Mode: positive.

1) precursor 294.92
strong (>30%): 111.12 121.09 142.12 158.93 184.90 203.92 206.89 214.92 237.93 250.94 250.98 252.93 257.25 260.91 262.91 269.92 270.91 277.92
Reads as inorganic or metal-containing ion. Confidence 0.65. Elutes at 2926 s.

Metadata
MS platform: maXis
Sample metadata: dose: 2 mg per 100 uL; material: plant feed; run type: medium control
Project: Autism MIA mouse model 20140808
Tags: proteomics
MassIVE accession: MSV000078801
